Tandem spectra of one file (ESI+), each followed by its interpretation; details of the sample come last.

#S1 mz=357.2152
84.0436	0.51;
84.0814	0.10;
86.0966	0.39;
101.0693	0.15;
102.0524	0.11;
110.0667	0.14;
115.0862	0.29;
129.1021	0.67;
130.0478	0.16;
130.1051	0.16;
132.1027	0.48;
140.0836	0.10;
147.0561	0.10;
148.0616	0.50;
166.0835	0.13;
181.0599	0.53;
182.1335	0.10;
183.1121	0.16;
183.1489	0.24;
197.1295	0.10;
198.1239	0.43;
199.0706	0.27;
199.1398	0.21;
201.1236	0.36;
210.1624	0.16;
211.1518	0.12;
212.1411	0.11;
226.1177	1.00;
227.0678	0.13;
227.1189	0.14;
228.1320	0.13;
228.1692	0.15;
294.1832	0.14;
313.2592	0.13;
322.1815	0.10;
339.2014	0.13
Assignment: Tentative composition C16H29N4O5+. Confidence 0.81. RT = 2.7 min.
Peaks:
m/z 84.0436 C4H6NO+
m/z 84.0814 C5H10N+
m/z 86.0966 C5H12N+
m/z 101.0693 C4H9N2O+
m/z 115.0862 C5H11N2O+
m/z 129.1021 C6H13N2O+
m/z 132.1027 C6H14NO2+
m/z 147.0561 C8H7N2O+
m/z 148.0616 C5H10NO4+
m/z 181.0599 C8H9N2O3+ (C8H20N2O2 lost)
m/z 183.1121 C9H15N2O2+ (C7H14N2O3 lost)
m/z 183.1489 C10H19N2O+ (C6H10N2O4 lost)
m/z 197.1295 C10H17N2O2+ (C6H12N2O3 lost)
m/z 198.1239 C9H16N3O2+ (C7H13NO3 lost)
m/z 199.0706 C8H11N2O4+ (C8H18N2O lost)
m/z 201.1236 C9H17N2O3+ (C7H12N2O2 lost)
m/z 226.1177 C10H16N3O3+ (C6H13NO2 lost)
m/z 227.0678 C9H11N2O5+ (C7H18N2 lost)
m/z 228.1320 C10H18N3O3+ (C6H11NO2 lost)
m/z 228.1692 C11H22N3O2+ (C5H7NO3 lost)
m/z 294.1832 C15H24N3O3+ (CH5NO2 lost)
m/z 339.2014 C16H27N4O4+ (H2O lost)

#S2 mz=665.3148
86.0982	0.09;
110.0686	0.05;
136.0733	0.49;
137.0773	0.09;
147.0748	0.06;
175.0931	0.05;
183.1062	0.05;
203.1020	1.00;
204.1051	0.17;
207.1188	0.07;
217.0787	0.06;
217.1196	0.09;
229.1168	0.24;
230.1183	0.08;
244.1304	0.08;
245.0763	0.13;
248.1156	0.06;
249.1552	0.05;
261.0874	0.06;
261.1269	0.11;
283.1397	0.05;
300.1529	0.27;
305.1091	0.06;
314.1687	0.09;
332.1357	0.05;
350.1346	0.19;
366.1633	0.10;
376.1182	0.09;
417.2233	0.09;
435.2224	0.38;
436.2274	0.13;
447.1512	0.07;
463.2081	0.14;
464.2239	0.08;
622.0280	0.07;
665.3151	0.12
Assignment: Likely formula C30H44N6O11 ([M+H]+, ion C30H45N6O11+). Confidence 0.73. RT = 2.6 min.
Peaks:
m/z 86.0982 C5H12N+
m/z 249.1552 C9H21N4O4+
m/z 261.1269 C19H17O+
m/z 665.3151 C30H45N6O11+ (precursor)

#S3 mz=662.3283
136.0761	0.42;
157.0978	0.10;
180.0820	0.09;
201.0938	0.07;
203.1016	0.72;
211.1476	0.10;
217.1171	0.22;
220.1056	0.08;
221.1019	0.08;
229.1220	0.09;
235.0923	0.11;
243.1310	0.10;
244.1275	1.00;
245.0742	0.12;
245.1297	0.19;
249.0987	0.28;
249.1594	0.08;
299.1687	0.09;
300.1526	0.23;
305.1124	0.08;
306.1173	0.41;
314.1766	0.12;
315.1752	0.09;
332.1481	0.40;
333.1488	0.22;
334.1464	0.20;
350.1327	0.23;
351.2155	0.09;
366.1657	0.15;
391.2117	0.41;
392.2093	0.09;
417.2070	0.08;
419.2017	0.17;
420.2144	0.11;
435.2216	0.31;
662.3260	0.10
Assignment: Likely formula C29H43N9O9 ([M+H]+, ion C29H44N9O9+). This scan alone may not settle the call. Confidence 0.91. RT = 2.6 min.
Ranked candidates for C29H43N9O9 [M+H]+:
CC(C)CC(NC(=O)CNC(=O)C(Cc1cnc[nH]1)NC(=O)C1CCC(=O)N1)C(=O)N1CCCC1C(=O)NC(CCC(N)=O)C(=O)O (in silico): 0.11
CCC(C)C(NC(=O)CNC(=O)C(Cc1cnc[nH]1)NC(=O)C1CCC(=O)N1)C(=O)N1CCCC1C(=O)NC(CCC(N)=O)C(=O)O (in silico): 0.08
not listed: 0.81
Peaks:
m/z 136.0761 C8H10NO+
m/z 157.0978 C7H13N2O2+
m/z 211.1476 C16H19+
m/z 662.3260 C29H44N9O9+ (precursor)

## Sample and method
MS platform: maXis
Time: 1 h
Treatment: Chenodeoxycholic acid
Setting: bioreactor
Data set: Bile Acid Bioreactor Samples
